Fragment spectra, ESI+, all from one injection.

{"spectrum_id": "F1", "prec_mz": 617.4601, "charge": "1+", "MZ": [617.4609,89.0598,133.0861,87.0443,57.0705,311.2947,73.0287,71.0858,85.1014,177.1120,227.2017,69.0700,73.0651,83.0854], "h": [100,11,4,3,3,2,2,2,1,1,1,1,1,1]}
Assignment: Tentatively CCCCCCCCCCCCCCCCOCCOCCOCCOCCOCCOCCOCCOCCO or a related isomer (C32H66O9, [M+Na]+). This ion alone may not settle the call. Estimated probability 0.51. RT 515 s.
Peak assignments: 57.0705: C4H9+; 69.0700: C5H9+; 71.0858: C5H11+; 73.0287: C3H5O2+; 73.0651: C4H9O+; 83.0854: C6H11+; 85.1014: C6H13+; 87.0443: C4H7O2+; 227.2017: C14H27O2+; 311.2947: C20H39O2+; 617.4609: C32H66NaO9+ precursor

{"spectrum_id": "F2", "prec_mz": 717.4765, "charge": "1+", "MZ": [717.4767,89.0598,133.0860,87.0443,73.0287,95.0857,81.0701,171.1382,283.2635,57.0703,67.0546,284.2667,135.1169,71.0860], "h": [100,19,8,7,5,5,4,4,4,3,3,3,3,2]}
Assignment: [M+Na]+ of C36H70O12; best candidate, uncertain: CCCCCCCCCC(=O)OCCOCCOCCOCCOCCOCCOCCOCCOCCOC(=O)CCCCCCC. This ion alone may not settle the call. Estimated probability 0.52. RT 500 s.
Peak assignments: 57.0703: C4H9+; 67.0546: C5H7+; 71.0860: C5H11+; 73.0287: C3H5O2+; 81.0701: C6H9+; 87.0443: C4H7O2+; 89.0598: C4H9O2+; 95.0857: C7H11+; 135.1169: C10H15+; 171.1382: C10H19O2+; 283.2635: C18H35O2+; 717.4767: C36H70NaO12+ precursor

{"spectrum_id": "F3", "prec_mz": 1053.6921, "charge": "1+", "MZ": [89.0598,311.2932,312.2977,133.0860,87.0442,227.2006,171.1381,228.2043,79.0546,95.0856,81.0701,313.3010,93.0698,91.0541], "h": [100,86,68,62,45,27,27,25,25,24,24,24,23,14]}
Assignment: Ion C52H102NaO19+, likely [M+Na]+ of C52H102O19; structure open. This ion alone may not settle the call. Estimated probability 0.72. RT 513 s.
Peak assignments: 79.0546: C6H7+; 81.0701: C6H9+; 87.0442: C4H7O2+; 89.0598: C4H9O2+; 91.0541: C7H7+; 93.0698: C7H9+; 95.0856: C7H11+; 171.1381: C10H19O2+; 227.2006: C14H27O2+

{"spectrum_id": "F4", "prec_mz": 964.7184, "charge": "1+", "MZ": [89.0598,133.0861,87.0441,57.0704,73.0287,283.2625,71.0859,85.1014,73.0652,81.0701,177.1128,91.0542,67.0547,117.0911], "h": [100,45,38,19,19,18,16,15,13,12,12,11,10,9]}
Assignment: Ion C48H102NO17+, likely [M+NH4]+ of C48H98O17; structure open. Estimated probability 0.89. RT 502 s.
Chance of each structure for C48H98O17 [M+NH4]+: CCCCCCCCCCCCCCCCOCCOCCOCCOCCOCCOCCOCCOCCOCCOCCOCCOCCOCCOCCOCCOCCO (0.30); other (0.70)
Peak assignments: 57.0704: C4H9+; 67.0547: C5H7+; 71.0859: C5H11+; 73.0287: C3H5O2+; 73.0652: C4H9O+; 81.0701: C6H9+; 85.1014: C6H13+; 87.0441: C4H7O2+; 89.0598: C4H9O2+; 91.0542: C7H7+; 117.0911: C6H13O2+; 283.2625: C18H35O2+

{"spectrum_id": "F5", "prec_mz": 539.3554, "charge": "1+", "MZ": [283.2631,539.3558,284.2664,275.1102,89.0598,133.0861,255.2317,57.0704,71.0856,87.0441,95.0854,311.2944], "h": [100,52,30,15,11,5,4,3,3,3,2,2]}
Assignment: Ion C28H52NaO8+, likely [M+Na]+ of C28H52O8; structure open. Estimated probability 0.78. RT 500 s.
Chance of each structure for C28H52O8 [M+Na]+: CCCCCCCCC=CCCCCCCCC(=O)OCCOCCOCCOCCOCC(=O)O (in silico) (0.19); other (0.81)
Peak assignments: 275.1102: C10H20NaO7+; 283.2631: C18H35O2+; 539.3558: C28H52NaO8+ precursor

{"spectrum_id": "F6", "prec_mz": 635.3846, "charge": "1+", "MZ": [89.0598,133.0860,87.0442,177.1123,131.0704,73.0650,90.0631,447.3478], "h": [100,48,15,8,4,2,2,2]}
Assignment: [M+H]+ of C28H58O15; probably HO-PEG14-OH, OCCOCCOCCOCCOCCOCCOCCOCCOCCOCCOCCOCCOCCOCCO or a near isomer. Likely class: Organooxygen compounds. Estimated probability 0.81. RT 518 s.
Chance of each structure for C28H58O15 [M+H]+: HO-PEG14-OH, OCCOCCOCCOCCOCCOCCOCCOCCOCCOCCOCCOCCOCCOCCO (0.42); other (0.58)
Peak assignments: 87.0442: C4H7O2+; 89.0598: C4H9O2+

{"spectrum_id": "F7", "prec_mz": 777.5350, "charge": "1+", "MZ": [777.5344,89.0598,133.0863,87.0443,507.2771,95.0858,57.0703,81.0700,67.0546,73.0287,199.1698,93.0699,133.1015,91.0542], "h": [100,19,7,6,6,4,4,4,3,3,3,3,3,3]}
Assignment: Ion C39H78NaO13+, likely [M+Na]+ of C39H78O13; structure open. This ion alone may not settle the call. Estimated probability 0.75. RT 506 s.
Peak assignments: 57.0703: C4H9+; 67.0546: C5H7+; 73.0287: C3H5O2+; 81.0700: C6H9+; 87.0443: C4H7O2+; 89.0598: C4H9O2+; 91.0542: C7H7+; 93.0699: C7H9+; 95.0858: C7H11+; 199.1698: C12H23O2+; 507.2771: C22H44NaO11+; 777.5344: C39H78NaO13+ precursor

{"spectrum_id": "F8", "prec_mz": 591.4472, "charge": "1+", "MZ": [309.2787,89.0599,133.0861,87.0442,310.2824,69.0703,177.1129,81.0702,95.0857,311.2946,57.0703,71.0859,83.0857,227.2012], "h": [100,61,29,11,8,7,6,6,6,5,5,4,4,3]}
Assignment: Tentative composition C32H63O9+. Estimated probability 0.75. RT 503 s.
Peak assignments: 57.0703: C4H9+; 69.0703: C5H9+; 71.0859: C5H11+; 81.0702: C6H9+; 87.0442: C4H7O2+; 95.0857: C7H11+; 309.2787: C20H37O2+; 311.2946: C20H39O2+

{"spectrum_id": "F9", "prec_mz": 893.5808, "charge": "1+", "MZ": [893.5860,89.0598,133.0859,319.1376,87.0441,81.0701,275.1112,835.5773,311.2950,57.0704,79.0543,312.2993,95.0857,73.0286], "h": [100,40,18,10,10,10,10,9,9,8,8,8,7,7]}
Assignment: Tentatively CCCCCCCCCCCCCCCCCC(=O)OCCOCCOCCOCCOCCOCCOCCOCCOCCOCCOCCOCCOCC(=O)O or a related isomer (C44H86O16, [M+Na]+). Likely class: Carboxylic acids and derivatives. This ion alone may not settle the call. Estimated probability 0.62. RT 519 s.
Peak assignments: 57.0704: C4H9+; 73.0286: C3H5O2+; 79.0543: C6H7+; 81.0701: C6H9+; 87.0441: C4H7O2+; 89.0598: C4H9O2+; 95.0857: C7H11+; 275.1112: C10H20NaO7+; 311.2950: C20H39O2+; 319.1376: C12H24NaO8+; 893.5860: C44H86NaO16+ precursor

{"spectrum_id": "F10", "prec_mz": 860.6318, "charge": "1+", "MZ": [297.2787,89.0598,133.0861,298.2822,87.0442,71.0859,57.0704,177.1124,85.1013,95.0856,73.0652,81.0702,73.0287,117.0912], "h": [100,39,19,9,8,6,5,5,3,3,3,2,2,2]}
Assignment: Ion C43H90NO15+, likely [M+NH4]+ of C43H86O15; structure open. Estimated probability 0.82. RT 504 s.
Chance of each structure for C43H86O15 [M+NH4]+: CCCCCCCCCCCCCCCCC(=O)OCCOCCOCCOCCOCCOCCOCCOCCOCCOCCOCCOCCOCCO (in silico) (0.18); other (0.82)
Peak assignments: 57.0704: C4H9+; 71.0859: C5H11+; 87.0442: C4H7O2+; 89.0598: C4H9O2+; 297.2787: C19H37O2+

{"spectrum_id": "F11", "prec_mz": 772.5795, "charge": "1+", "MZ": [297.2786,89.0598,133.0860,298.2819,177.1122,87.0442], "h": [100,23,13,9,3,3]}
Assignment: Ion C39H82NO13+, likely [M+NH4]+ of C39H78O13; structure open. Estimated probability 0.83. RT 506 s.
Chance of each structure for C39H78O13 [M+NH4]+: CCCCCCCCCCCCCCCCC(=O)OCCOCCOCCOCCOCCOCCOCCOCCOCCOCCOCCO (in silico) (0.19); other (0.81)
Peak assignments: 89.0598: C4H9O2+; 297.2786: C19H37O2+

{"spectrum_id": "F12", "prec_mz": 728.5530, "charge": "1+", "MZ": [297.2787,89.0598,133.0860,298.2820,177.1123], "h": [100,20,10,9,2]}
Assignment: Ion C37H78NO12+, likely [M+NH4]+ of C37H74O12; structure open. Estimated probability 0.87. RT 507 s.
Chance of each structure for C37H74O12 [M+NH4]+: CCCCCCCCCCCCCCCCC(=O)OCCOCCOCCOCCOCCOCCOCCOCCOCCOCCO (in silico) (0.19); other (0.81)
Peak assignments: 89.0598: C4H9O2+; 297.2787: C19H37O2+

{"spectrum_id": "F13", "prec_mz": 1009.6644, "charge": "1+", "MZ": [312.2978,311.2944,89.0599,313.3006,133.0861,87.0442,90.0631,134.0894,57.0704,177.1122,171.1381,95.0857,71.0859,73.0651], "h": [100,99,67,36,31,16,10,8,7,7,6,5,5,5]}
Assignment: By mass alone: 171.1381 C10H19O2+, 95.0857 C7H11+, 89.0599 C4H9O2+, 87.0442 C4H7O2+, 57.0704 C4H9+. Often a marker: 89.0599 (polyethylene glycol unit); isomers are possible. No confident formula. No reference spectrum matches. RT 516 s.

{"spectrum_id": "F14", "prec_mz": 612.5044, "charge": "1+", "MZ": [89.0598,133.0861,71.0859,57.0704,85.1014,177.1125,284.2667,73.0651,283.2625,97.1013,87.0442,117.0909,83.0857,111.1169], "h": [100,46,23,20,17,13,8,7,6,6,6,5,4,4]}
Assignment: Tentatively CCCCCCCCCCCCOCCOCCOCCOCCOCCOCCOCCOCCOCCCC or a related isomer (C32H66O9, [M+NH4]+). Likely class: Organooxygen compounds. Estimated probability 0.63. RT 515 s.
Chance of each structure for C32H66O9 [M+NH4]+: CCCCCCCCCCCCOCCOCCOCCOCCOCCOCCOCCOCCOCCCC (0.63); CCCCCCCCCCCCCCCCOCCOCCOCCOCCOCCOCCOCCOCCO (0.04); other (0.33)
Peak assignments: 57.0704: C4H9+; 71.0859: C5H11+; 73.0651: C4H9O+; 83.0857: C6H11+; 85.1014: C6H13+; 87.0442: C4H7O2+; 97.1013: C7H13+; 117.0909: C6H13O2+; 283.2625: C18H35O2+

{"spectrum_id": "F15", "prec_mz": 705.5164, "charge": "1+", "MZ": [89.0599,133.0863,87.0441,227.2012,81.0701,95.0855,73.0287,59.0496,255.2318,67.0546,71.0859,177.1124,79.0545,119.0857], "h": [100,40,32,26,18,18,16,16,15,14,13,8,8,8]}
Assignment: By mass alone: 119.0857 C9H11+, 95.0855 C7H11+, 89.0599 C4H9O2+, 87.0441 C4H7O2+, 81.0701 C6H9+, 79.0545 C6H7+, 73.0287 C3H5O2+, 71.0859 C5H11+, 67.0546 C5H7+, 59.0496 C3H7O+. Often a marker: 89.0599 (polyethylene glycol unit); isomers are possible. Ranked ion formulas (unconfirmed): C38H73O11+ (97% of fragment height); C37H74N2O8P+ (97% of fragment height). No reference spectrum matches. RT 513 s.

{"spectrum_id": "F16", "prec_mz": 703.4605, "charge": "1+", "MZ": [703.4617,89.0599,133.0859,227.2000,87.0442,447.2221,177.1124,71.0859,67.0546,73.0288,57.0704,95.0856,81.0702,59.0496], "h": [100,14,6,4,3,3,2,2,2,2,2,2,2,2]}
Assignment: By mass alone: 95.0856 C7H11+, 89.0599 C4H9O2+, 87.0442 C4H7O2+, 81.0702 C6H9+, 73.0288 C3H5O2+, 71.0859 C5H11+, 67.0546 C5H7+, 59.0496 C3H7O+, 57.0704 C4H9+. Often a marker: 89.0599 (polyethylene glycol unit); isomers are possible. Ranked ion formulas (unconfirmed): C37H67O12+ (97% of fragment height). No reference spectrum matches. RT 512 s.

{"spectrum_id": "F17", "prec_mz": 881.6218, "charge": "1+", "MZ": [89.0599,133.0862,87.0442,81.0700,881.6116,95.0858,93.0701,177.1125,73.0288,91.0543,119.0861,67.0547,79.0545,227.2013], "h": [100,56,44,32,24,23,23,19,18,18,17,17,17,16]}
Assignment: By mass alone: 119.0861 C9H11+, 95.0858 C7H11+, 93.0701 C7H9+, 91.0543 C7H7+, 89.0599 C4H9O2+, 87.0442 C4H7O2+, 81.0700 C6H9+, 79.0545 C6H7+, 73.0288 C3H5O2+, 67.0547 C5H7+. Often a marker: 91.0543 (benzyl or tropylium), 89.0599 (polyethylene glycol unit); isomers are possible. No confident formula. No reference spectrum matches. RT 505 s.

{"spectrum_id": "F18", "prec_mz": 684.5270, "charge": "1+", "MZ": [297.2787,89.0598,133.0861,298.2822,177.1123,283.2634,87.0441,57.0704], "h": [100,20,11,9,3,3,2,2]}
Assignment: By mass alone: 89.0598 C4H9O2+. Often a marker: 89.0598 (polyethylene glycol unit); isomers are possible. No confident formula. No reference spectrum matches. RT 504 s.

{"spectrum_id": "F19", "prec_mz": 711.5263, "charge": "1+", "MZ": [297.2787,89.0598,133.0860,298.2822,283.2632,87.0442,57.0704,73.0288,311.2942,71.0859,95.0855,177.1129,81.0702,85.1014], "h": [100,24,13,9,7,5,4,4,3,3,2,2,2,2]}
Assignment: Tentative composition C37H75O12+. This ion alone may not settle the call. Estimated probability 0.69. RT 509 s.
Peak assignments: 87.0442: C4H7O2+; 89.0598: C4H9O2+; 283.2632: C18H35O2+; 297.2787: C19H37O2+

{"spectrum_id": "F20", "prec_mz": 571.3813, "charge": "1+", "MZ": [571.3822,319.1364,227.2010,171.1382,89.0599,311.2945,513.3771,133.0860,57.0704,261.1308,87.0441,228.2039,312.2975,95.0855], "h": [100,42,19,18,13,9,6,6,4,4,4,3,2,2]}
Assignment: Tentative composition C29H56NaO9+. This ion alone may not settle the call. Estimated probability 0.84. RT 510 s.
Peak assignments: 57.0704: C4H9+; 87.0441: C4H7O2+; 89.0599: C4H9O2+; 95.0855: C7H11+; 171.1382: C10H19O2+; 227.2010: C14H27O2+; 261.1308: C10H22NaO6+; 311.2945: C20H39O2+; 319.1364: C12H24NaO8+; 513.3771: C27H54NaO7+; 571.3822: C29H56NaO9+ precursor

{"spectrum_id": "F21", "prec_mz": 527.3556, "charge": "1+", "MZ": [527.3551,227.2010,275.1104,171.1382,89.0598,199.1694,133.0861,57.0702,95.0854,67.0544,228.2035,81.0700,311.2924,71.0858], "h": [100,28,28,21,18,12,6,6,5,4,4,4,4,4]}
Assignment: By mass alone: 171.1382 C10H19O2+, 95.0854 C7H11+, 89.0598 C4H9O2+, 81.0700 C6H9+, 71.0858 C5H11+, 67.0544 C5H7+, 57.0702 C4H9+. Often a marker: 89.0598 (polyethylene glycol unit); isomers are possible. Ranked ion formulas (unconfirmed): C27H52NaO8+ (83% of fragment height). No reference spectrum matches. RT 511 s.

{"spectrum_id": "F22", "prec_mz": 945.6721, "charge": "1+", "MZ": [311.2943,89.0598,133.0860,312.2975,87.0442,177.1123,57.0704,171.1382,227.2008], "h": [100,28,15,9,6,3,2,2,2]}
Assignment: Tentative composition C48H97O17+. Estimated probability 0.80. RT 519 s.
Peak assignments: 87.0442: C4H7O2+; 89.0598: C4H9O2+; 311.2943: C20H39O2+

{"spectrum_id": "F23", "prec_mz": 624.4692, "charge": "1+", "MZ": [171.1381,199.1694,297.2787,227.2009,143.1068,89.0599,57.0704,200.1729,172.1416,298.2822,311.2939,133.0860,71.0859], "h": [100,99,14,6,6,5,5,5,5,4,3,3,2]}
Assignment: [M+NH4]+ of C32H62O10; best candidate, uncertain: CCCCCCCCCC(=O)OCCOCCOCCOCCOCCOCCOCCOC(=O)CCCCCCC. Likely class: Fatty Acyls. Estimated probability 0.53. RT 507 s.
Chance of each structure for C32H62O10 [M+NH4]+: CCCCCCCCCC(=O)OCCOCCOCCOCCOCCOCCOCCOC(=O)CCCCCCC (0.53); CCCCCCCCCC(=O)OCCOCCOCCOCCOCCOCCOCCOC(=O)C(CC)CCCC (0.15); other (0.32)
Peak assignments: 57.0704: C4H9+; 89.0599: C4H9O2+; 143.1068: C8H15O2+; 171.1381: C10H19O2+; 199.1694: C12H23O2+; 227.2009: C14H27O2+; 297.2787: C19H37O2+

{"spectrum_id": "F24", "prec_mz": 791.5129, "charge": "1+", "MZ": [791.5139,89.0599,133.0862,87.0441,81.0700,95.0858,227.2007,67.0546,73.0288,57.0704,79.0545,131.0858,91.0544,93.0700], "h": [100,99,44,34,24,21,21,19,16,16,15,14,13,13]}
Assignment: By mass alone: 131.0858 C10H11+, 95.0858 C7H11+, 93.0700 C7H9+, 91.0544 C7H7+, 89.0599 C4H9O2+, 87.0441 C4H7O2+, 81.0700 C6H9+, 79.0545 C6H7+, 73.0288 C3H5O2+, 67.0546 C5H7+, 57.0704 C4H9+. Often a marker: 89.0599 (polyethylene glycol unit); isomers are possible. No confident formula. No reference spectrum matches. RT 509 s.

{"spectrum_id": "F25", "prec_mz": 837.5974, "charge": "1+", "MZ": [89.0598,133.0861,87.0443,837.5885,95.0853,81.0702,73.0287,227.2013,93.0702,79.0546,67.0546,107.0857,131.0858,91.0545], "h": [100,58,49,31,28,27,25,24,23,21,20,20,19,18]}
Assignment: By mass alone: 131.0858 C10H11+, 107.0857 C8H11+, 95.0853 C7H11+, 93.0702 C7H9+, 91.0545 C7H7+, 89.0598 C4H9O2+, 87.0443 C4H7O2+, 81.0702 C6H9+, 79.0546 C6H7+, 73.0287 C3H5O2+, 67.0546 C5H7+. Often a marker: 91.0545 (benzyl or tropylium), 89.0598 (polyethylene glycol unit); isomers are possible. No confident formula. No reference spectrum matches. RT 507 s.

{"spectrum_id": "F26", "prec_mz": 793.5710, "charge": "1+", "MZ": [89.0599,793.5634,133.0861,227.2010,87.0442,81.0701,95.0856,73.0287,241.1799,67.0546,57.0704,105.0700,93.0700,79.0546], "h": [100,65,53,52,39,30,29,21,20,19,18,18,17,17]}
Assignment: By mass alone: 105.0700 C8H9+, 95.0856 C7H11+, 93.0700 C7H9+, 89.0599 C4H9O2+, 87.0442 C4H7O2+, 81.0701 C6H9+, 79.0546 C6H7+, 73.0287 C3H5O2+, 67.0546 C5H7+, 57.0704 C4H9+. Often a marker: 89.0599 (polyethylene glycol unit); isomers are possible. No confident formula. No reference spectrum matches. RT 509 s.

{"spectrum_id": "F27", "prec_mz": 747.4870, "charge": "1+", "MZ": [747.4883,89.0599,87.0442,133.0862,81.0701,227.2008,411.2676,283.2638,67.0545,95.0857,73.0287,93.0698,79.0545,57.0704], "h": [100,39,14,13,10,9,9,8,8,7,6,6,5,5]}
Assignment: By mass alone: 95.0857 C7H11+, 93.0698 C7H9+, 89.0599 C4H9O2+, 87.0442 C4H7O2+, 81.0701 C6H9+, 79.0545 C6H7+, 73.0287 C3H5O2+, 67.0545 C5H7+, 57.0704 C4H9+. Often a marker: 89.0599 (polyethylene glycol unit); isomers are possible. Ranked ion formulas (unconfirmed): C39H71O13+ (94% of fragment height). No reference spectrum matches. RT 511 s.

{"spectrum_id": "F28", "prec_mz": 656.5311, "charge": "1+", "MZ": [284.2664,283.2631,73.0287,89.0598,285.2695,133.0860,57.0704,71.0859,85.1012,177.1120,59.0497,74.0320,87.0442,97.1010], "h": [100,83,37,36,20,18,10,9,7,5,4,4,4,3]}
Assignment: Composition C34H74NO10+; not identified further. Likely class: Organooxygen compounds. Estimated probability 0.98. RT 515 s.
Peak assignments: 57.0704: C4H9+; 59.0497: C3H7O+; 71.0859: C5H11+; 73.0287: C3H5O2+; 85.1012: C6H13+; 87.0442: C4H7O2+; 283.2631: C18H35O2+

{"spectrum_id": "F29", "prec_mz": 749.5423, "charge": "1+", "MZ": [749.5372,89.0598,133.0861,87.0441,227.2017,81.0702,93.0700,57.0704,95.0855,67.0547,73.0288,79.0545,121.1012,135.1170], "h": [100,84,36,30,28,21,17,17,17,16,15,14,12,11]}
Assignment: By mass alone: 135.1170 C10H15+, 121.1012 C9H13+, 95.0855 C7H11+, 93.0700 C7H9+, 89.0598 C4H9O2+, 87.0441 C4H7O2+, 81.0702 C6H9+, 79.0545 C6H7+, 73.0288 C3H5O2+, 67.0547 C5H7+, 57.0704 C4H9+. Often a marker: 89.0598 (polyethylene glycol unit); isomers are possible. Ranked ion formulas (unconfirmed): C40H77O12+ (94% of fragment height). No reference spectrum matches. RT 510 s.

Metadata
Mass spectrometer: Q Exactive
Method: C18 RP-UHPLC Q Exactive positive
Run type: blank
Data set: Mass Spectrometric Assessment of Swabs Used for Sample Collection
